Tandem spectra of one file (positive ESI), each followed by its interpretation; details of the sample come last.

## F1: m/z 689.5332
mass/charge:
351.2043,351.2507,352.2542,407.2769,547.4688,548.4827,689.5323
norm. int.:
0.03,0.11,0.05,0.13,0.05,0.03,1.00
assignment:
-,C19H36NaO4+,-,C22H40NaO5+,-,C35H64O4+•,C40H74NaO7+ (precursor)
Result: Ion formula probably C40H74NaO7+. Observed at 659 s.

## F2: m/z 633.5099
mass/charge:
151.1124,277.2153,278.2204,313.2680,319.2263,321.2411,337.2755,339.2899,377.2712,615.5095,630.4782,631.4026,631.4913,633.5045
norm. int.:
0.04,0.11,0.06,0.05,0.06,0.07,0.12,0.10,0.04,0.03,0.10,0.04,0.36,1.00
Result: By mass alone: 151.1124 C10H15O+. Observed at 661 s.

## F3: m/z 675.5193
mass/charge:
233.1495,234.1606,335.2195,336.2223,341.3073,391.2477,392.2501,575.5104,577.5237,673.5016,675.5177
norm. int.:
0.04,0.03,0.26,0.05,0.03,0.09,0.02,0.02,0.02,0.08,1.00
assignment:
-,-,C18H32NaO4+,-,-,C21H36NaO5+,-,-,-,-,C39H72NaO7+ (precursor)
Result: C39H72NaO7+; most likely C39H72O7 as [M+Na]+. No structure assigned. Observed at 662 s.

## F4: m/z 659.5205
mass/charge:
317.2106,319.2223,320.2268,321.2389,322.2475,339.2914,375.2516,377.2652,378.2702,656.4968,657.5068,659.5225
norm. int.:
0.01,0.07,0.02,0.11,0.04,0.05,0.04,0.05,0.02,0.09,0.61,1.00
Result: Composition C39H72NaO6+; not identified further. Observed at 663 s.

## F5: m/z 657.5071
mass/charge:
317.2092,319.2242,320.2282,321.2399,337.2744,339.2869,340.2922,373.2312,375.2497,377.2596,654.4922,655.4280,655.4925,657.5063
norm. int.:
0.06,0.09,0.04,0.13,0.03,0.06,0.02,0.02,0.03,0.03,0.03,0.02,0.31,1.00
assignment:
C18H30NaO3+,C18H32NaO3+,-,C18H34NaO3+,C21H37O3+,C19H40NaO3+,-,-,-,-,-,-,-,C39H70NaO6+ (precursor)
Result: Composition C39H70NaO6+; not identified further. Observed at 665 s.

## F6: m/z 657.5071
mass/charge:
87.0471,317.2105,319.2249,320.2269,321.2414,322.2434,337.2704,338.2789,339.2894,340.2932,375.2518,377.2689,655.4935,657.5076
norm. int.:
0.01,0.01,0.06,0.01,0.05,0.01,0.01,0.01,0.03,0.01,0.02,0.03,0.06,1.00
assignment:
-,C18H30NaO3+,C18H32NaO3+,-,C18H34NaO3+,-,-,-,C21H39O3+,-,C21H36NaO4+,C23H37O4+,-,C39H70NaO6+ (precursor)
Result: C39H70NaO6+; most likely C39H70O6 as [M+Na]+. No structure assigned. Observed at 667 s.

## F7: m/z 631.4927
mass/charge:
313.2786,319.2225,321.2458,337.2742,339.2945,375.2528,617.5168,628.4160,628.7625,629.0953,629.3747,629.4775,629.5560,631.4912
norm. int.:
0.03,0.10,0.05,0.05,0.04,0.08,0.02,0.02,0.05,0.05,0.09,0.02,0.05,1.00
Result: Ion formula probably C37H68NaO6+. A better scan would help confirm this. Observed at 667 s.

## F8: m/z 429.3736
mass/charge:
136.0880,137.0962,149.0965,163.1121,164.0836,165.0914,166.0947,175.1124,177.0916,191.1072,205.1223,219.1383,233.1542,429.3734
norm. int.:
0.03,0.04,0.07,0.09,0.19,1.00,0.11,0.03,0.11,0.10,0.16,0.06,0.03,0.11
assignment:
-,C9H13O+,C10H13O+,C11H15O+,C10H12O2+•,C10H13O2+,-,-,C11H13O2+,C12H15O2+,C13H17O2+,C14H19O2+,-,C29H49O2+ (precursor)
Result: C29H49O2+; most likely C29H48O2 as [M+H]+. No structure assigned. Likely class: Prenol lipids. Observed at 668 s.
Possible structures for C29H48O2 [M+H]+ (probability): C=C(C)CCCC(C)CCCC(C)CCCC1(C)CCc2c(C)c(O)c(C)c(C)c2O1, p=0.30; C=C(C)C(CCC(C)CCCC(C)C)CCC1(C)CCc2c(C)c(O)c(C)c(C)c2O1, p=0.03; other, p=0.67

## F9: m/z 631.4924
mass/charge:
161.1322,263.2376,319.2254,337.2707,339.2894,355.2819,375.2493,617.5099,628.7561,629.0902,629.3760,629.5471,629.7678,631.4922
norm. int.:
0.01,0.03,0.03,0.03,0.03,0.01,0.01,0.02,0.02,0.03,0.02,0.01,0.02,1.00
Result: Composition C37H68NaO6+; not identified further. A better scan would help confirm this. Observed at 669 s.

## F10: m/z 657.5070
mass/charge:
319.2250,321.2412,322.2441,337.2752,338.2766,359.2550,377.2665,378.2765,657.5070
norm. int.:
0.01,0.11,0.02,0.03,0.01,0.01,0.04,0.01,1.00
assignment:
C18H32NaO3+,C18H34NaO3+,-,C21H37O3+,-,-,C21H38NaO4+,-,C39H70NaO6+ (precursor)
Result: C39H70NaO6+; most likely C39H70O6 as [M+Na]+. No structure assigned. Observed at 670 s.

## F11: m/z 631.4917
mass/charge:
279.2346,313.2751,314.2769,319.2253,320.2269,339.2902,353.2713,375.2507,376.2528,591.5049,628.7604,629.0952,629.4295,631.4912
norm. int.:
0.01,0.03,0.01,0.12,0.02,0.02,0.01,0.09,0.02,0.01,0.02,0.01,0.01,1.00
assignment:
-,C19H37O3+,-,C18H32NaO3+,-,C21H39O3+,-,C21H36NaO4+,-,-,-,-,-,C37H68NaO6+ (precursor)
Result: C37H68NaO6+; most likely C37H68O6 as [M+Na]+. No structure assigned. A better scan would help confirm this. Observed at 672 s.

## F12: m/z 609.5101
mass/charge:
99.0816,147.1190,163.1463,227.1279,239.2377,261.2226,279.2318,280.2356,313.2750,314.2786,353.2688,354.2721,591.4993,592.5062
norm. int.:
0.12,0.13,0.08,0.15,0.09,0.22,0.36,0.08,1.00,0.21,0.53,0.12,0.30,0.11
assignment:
C6H11O+,-,-,C12H19O4+,C16H31O+,C18H29O+,C18H31O2+,-,C19H37O3+,-,C21H37O4+,-,C37H67O5+,C37H68O5+•
Result: Ion formula probably C37H69O6+. Observed at 672 s.

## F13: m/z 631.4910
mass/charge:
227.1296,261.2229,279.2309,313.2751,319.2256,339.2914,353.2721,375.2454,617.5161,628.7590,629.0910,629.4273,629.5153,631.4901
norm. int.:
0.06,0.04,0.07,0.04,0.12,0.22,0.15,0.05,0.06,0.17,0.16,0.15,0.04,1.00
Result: Composition C37H68NaO6+; not identified further. A better scan would help confirm this. Observed at 677 s.

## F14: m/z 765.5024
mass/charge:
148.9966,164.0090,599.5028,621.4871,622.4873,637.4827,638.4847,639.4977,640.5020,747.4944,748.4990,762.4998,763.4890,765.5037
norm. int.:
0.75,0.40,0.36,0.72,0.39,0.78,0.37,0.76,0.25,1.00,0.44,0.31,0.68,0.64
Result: Mass differences fit H2O to 747.4944. Observed at 682 s.

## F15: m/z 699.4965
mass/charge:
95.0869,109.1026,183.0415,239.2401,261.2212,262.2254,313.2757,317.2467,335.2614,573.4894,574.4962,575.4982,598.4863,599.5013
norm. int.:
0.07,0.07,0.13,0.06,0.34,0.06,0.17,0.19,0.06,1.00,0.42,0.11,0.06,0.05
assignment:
-,-,C5H12O5P+,-,C18H29O+,-,-,-,-,C37H65O4+,C37H66O4+•,-,-,-
Result: Tentatively CCC=CCC=CCC=CCCCCCCCC(=O)OC(COC(=O)CCCCCCCCCCCCCCC)COP(=O)(O)OCC or a related isomer (C39H71O8P, [M+H]+). Likely class: Glycerophospholipids. Observed at 684 s.
Possible structures for C39H71O8P [M+H]+ (probability): CCC=CCC=CCC=CCCCCCCCC(=O)OC(COC(=O)CCCCCCCCCCCCCCC)COP(=O)(O)OCC, p=0.67; CCC=CCC=CCC=CCCCCCCCC(=O)OCC(COP(=O)(O)OCC)OC(=O)CCCCCCCCCCCCCCC (in silico), p=0.04; other, p=0.29

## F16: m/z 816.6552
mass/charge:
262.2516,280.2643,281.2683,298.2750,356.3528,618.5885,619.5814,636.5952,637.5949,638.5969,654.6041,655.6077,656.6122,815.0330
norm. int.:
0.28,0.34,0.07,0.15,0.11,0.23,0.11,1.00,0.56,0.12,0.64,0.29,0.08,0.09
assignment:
-,C18H34NO+,-,C18H36NO2+,C22H46NO2+,-,C44H75O+,C40H78NO4+,C44H77O2+,-,C40H80NO5+,-,-,-
Result: Tentatively the lipid HexCer 40:1;O4 (C46H89NO10, [M+H]+). Observed at 685 s.

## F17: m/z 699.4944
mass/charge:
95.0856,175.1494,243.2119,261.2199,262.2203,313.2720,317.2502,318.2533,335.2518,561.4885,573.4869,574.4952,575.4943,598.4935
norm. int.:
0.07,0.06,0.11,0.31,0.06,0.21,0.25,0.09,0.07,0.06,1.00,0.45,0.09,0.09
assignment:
C7H11+,C13H19+,C18H27+,-,-,-,-,-,-,C36H65O4+,C37H65O4+,C37H66O4+•,-,-
Result: C39H72O8P+; most likely C39H71O8P as [M+H]+. No structure assigned. Likely class: Glycerophospholipids. A better scan would help confirm this. Observed at 685 s.
Possible structures for C39H71O8P [M+H]+ (probability): CCCCCC=CCC=CCCCCCCCC(=O)OC(COC(=O)CCCCCCCC=CCCCCCC)COP(=O)(O)OCC, p=0.15; CCC=CCC=CCC=CCCCCCCCCCC(=O)OC(COC(=O)CCCCCCCCCCCCC)COP(=O)(O)OCC, p=0.10; CCCCC=CCC=CCCCCCCCC(=O)OC(COC(=O)CCCCCCCC=CCCCCCCC)COP(=O)(O)OCC, p=0.06; CCCC=CCC=CCCCCCCCC(=O)OC(COC(=O)CCCCCCCC=CCCCCCCCC)COP(=O)(O)OCC, p=0.06; CCCC=CCCCCCCCC(=O)OCC(COP(=O)(O)OCC)OC(=O)CCCCCCCCCC=CCC=CCCCCCC, p=0.04; other, p=0.59

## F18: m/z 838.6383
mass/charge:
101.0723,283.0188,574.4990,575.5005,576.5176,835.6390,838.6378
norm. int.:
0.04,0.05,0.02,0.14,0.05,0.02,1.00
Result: Composition C46H89NNaO10+; not identified further. This ion alone may not settle the call. Observed at 686 s.

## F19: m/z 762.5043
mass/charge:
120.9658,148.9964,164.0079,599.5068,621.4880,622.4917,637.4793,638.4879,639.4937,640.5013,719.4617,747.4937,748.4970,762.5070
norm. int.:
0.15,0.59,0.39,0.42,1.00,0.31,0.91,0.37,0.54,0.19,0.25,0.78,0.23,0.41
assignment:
-,-,C2H8NNaO4P+,C39H67O4+,-,-,-,C35H70NNaO5P+,-,-,C39H69NaO8P+,-,-,C41H74NNaO8P+ (precursor)
Result: Likely the lipid PE 36:4 (C41H74NO8P, [M+Na]+). Observed at 687 s.

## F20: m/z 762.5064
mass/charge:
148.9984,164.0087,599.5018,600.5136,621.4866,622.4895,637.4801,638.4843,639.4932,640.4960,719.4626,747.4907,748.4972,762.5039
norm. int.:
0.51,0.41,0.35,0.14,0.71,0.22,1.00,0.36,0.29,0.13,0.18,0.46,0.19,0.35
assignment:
C2H7NaO4P+,C2H8NNaO4P+,C37H68NaO4+,-,C39H66NaO4+,-,-,-,-,-,C39H69NaO8P+,-,-,C41H74NNaO8P+ (precursor)
Result: Likely the lipid PE 36:4 (C41H74NO8P, [M+Na]+). Observed at 689 s.

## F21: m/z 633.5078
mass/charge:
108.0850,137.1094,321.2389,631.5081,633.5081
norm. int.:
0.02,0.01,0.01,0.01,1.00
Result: Ion formula probably C37H70NaO6+. A better scan would help confirm this. Observed at 690 s.

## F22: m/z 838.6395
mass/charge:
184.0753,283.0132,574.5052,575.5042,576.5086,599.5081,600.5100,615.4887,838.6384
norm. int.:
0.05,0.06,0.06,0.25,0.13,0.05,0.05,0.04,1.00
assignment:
C12H10NO+,-,C33H68NO6+,-,-,-,-,-,C46H89NNaO10+ (precursor)
Result: Tentatively the lipid HexCer 40:1;O4 (C46H89NO10, [M+Na]+). This ion alone may not settle the call. Observed at 691 s.

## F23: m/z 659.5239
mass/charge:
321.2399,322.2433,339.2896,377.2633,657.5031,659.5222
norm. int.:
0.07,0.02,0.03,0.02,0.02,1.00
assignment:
C18H34NaO3+,-,C21H39O3+,-,-,C39H72NaO6+ (precursor)
Result: Ion formula probably C39H72NaO6+. A better scan would help confirm this. Observed at 692 s.

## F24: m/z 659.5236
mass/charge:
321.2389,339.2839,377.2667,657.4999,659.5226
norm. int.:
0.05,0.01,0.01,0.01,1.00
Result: Ion formula probably C39H72NaO6+. A better scan would help confirm this. Observed at 693 s.

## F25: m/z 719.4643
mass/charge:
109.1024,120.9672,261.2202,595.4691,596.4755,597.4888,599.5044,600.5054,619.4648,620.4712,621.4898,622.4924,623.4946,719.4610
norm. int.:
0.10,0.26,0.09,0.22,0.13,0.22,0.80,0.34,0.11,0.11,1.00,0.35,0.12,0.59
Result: Ion formula probably C39H69NaO8P+. This ion alone may not settle the call. Observed at 705 s.

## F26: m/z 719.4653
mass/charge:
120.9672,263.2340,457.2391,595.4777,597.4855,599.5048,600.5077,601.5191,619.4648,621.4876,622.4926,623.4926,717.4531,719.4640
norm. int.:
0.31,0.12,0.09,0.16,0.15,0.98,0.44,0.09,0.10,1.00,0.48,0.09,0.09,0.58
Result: Tentatively the lipid PA 36:4 (C39H69O8P, [M+Na]+). Observed at 706 s.

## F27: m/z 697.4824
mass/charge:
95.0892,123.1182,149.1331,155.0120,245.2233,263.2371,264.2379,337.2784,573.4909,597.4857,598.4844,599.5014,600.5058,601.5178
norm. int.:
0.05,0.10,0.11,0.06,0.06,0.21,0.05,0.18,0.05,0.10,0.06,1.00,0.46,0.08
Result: Composition C39H70O8P+; not identified further. This ion alone may not settle the call. Observed at 707 s.

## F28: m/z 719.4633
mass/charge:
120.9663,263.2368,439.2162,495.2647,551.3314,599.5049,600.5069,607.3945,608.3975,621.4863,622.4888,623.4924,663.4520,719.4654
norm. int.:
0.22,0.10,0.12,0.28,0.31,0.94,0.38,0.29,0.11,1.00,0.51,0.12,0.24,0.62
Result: Composition C39H69NaO8P+; not identified further. This ion alone may not settle the call. Observed at 713 s.

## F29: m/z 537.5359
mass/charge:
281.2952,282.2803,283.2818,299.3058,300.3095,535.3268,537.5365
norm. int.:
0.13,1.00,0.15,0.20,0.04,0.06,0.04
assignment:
C18H37N2+,C18H36NO+,-,C18H39N2O+,-,-,C34H69N2O2+ (precursor)
Result: Tentatively N-[2-(hexadecanoylamino)ethyl]hexadecanamide, CCCCCCCCCCCCCCCC(=O)NCCNC(=O)CCCCCCCCCCCCCCC or a related isomer (C34H68N2O2, [M+H]+). Observed at 716 s.
Possible structures for C34H68N2O2 [M+H]+ (probability): N-[2-(hexadecanoylamino)ethyl]hexadecanamide, CCCCCCCCCCCCCCCC(=O)NCCNC(=O)CCCCCCCCCCCCCCC, p=0.68; other, p=0.32

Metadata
Source given for the study: food metagenome
MS platform: maXis
Study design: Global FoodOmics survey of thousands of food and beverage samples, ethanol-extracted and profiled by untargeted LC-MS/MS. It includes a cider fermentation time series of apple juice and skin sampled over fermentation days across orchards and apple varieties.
Extract: ethanol-water
Material: food
Method: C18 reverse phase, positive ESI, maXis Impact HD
Data set: GFOP - Food - Plate1-26;28
Tags: Food, Global FoodOmics, GFOP, Beverage
